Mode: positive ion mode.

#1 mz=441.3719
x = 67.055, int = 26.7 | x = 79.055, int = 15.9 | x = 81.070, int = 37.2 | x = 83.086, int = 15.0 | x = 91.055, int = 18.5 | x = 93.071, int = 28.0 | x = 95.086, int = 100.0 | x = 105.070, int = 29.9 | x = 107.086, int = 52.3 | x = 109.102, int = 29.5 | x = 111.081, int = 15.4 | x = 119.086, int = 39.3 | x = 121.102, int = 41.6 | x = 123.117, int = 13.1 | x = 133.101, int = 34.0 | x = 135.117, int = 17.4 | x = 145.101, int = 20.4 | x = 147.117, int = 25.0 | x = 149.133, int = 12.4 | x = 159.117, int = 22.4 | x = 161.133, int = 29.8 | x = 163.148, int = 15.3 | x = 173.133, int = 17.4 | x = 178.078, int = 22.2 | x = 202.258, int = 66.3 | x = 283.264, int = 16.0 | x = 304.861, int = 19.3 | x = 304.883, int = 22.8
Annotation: C30H49O2+; most likely C30H48O2 as [M+H]+. No structure assigned. Estimated probability 0.79. Observed at 721 s. Collision energy 55.
Chance of each structure for C30H48O2 [M+H]+: 0.08 allobetulone, CC1(C)CCC23CCC4(C)C(CCC5C6(C)CCC(=O)C(C)(C)C6CCC54C)C2C1OC3 | 0.06 Canophyllal, CC1C(=O)CCC2C1(C)CCC1C2(C)CCC2(C)C3CC(C)(C)CCC3(C=O)CCC12C | 0.86 none of these
Fragment ions: 67.055 C5H7+ | 79.055 C6H7+ | 81.070 C6H9+ | 83.086 C6H11+ | 91.055 C7H7+ | 93.071 C7H9+ | 95.086 C7H11+ | 105.070 C8H9+ | 107.086 C8H11+ | 109.102 C8H13+ | 111.081 C7H11O+ | 119.086 C9H11+ | 121.102 C9H13+ | 123.117 C9H15+ | 133.101 C10H13+ | 135.117 C10H15+ | 145.101 C11H13+ | 147.117 C11H15+ | 149.133 C11H17+ | 159.117 C12H15+ | 161.133 C12H17+ | 163.148 C12H19+ | 173.133 C13H17+ | 283.264 C18H35O2+

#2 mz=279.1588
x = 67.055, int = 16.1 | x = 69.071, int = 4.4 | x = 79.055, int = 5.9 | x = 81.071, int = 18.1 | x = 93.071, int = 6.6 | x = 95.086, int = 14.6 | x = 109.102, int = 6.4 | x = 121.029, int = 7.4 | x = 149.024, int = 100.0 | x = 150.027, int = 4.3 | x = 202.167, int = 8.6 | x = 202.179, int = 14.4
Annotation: C16H23O4+; most likely C16H22O4 as [M+H]+. No structure assigned. Estimated probability 0.95. Observed at 722 s. Collision energy 55.
Chance of each structure for C16H22O4 [M+H]+: 0.30 Dibutyl phthalate, CCCCOC(=O)c1ccccc1C(=O)OCCCC | 0.08 Diisobutyl phthalate, CC(C)COC(=O)c1ccccc1C(=O)OCC(C)C | 0.62 none of these
Fragment ions: 67.055 C5H7+ | 69.071 C5H9+ | 79.055 C6H7+ | 81.071 C6H9+ | 93.071 C7H9+ | 95.086 C7H11+ | 109.102 C8H13+ | 121.029 C7H5O2+ | 149.024 C8H5O3+

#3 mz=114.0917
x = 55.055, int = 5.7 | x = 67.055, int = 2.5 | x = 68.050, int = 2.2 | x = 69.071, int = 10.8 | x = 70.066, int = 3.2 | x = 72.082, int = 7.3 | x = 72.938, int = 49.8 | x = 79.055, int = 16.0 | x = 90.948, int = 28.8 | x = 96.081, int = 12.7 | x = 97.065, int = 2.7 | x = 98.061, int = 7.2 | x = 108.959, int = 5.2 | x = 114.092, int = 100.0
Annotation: C6H12NO+; most likely C6H11NO as [M+H]+. No structure assigned. The spectrum may be mixed. Observed at 724 s. Collision energy 55.

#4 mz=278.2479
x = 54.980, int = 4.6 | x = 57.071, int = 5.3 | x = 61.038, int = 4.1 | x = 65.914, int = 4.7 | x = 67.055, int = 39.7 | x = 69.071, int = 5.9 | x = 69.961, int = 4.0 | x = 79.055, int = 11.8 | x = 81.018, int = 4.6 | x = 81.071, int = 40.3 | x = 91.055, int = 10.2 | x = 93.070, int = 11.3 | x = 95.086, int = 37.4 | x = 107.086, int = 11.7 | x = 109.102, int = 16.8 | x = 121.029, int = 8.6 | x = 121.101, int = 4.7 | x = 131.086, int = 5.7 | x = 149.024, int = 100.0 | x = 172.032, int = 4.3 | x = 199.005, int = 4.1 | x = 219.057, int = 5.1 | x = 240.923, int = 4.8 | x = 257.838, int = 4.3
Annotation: Best ion formula, uncertain: C18H32NO+. Estimated probability 0.83. Observed at 722 s. Collision energy 55.
Fragment ions: 57.071 C4H9+ | 67.055 C5H7+ | 69.071 C5H9+ | 79.055 C6H7+ | 81.071 C6H9+ | 91.055 C7H7+ | 93.070 C7H9+ | 95.086 C7H11+ | 107.086 C8H11+ | 109.102 C8H13+ | 121.101 C9H13+ | 131.086 C10H11+

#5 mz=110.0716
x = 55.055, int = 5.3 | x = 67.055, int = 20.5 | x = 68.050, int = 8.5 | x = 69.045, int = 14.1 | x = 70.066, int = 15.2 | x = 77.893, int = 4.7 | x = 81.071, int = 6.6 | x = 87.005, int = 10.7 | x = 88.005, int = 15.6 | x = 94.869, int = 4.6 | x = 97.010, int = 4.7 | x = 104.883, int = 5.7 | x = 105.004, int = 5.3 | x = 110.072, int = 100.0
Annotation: Best ion formula, uncertain: C5H8N3+. The spectrum may be mixed. Observed at 723 s. Collision energy 55.

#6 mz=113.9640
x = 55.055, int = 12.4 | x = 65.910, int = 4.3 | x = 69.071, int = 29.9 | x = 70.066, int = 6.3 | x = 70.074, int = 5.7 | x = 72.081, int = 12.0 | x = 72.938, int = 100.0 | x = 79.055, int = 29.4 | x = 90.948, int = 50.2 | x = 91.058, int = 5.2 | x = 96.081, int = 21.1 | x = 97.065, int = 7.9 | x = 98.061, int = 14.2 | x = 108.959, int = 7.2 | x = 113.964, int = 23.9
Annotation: No confident match or formula. Observed at 723 s. Collision energy 55.

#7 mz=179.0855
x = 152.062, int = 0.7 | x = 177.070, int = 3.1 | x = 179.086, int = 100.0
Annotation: Ion formula C14H11+; adduct and structure open. May be an in-source fragment. Observed at 722 s. Collision energy 55.

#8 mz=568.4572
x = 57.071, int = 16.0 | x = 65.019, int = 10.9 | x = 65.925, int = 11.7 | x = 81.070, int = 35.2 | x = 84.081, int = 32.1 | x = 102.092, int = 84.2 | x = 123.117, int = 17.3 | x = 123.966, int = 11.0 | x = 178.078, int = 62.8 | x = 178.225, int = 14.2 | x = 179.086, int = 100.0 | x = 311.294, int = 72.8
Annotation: Low-mass fragments fit 123.117 C9H15+, 102.092 C5H12NO+, 84.081 C5H10N+, 81.070 C6H9+. Often a marker: 84.081 (lysine or pipecolate immonium); isomers are possible. The spectrum may be mixed. Observed at 722 s. Collision energy 55.

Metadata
Organism: Bacteroides thetaiotaomicron
MS platform: Thermo Q-Exactive HF
Study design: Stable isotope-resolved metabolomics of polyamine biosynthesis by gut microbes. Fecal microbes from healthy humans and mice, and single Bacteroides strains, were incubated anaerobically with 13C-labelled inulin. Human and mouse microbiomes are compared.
Strain: ATCC 29148
Material: microbial cells
Time: 24 h
Treatment: 13C-labelled inulin tracer
Method: Fmoc-derivatization-LC-HRMS
Project: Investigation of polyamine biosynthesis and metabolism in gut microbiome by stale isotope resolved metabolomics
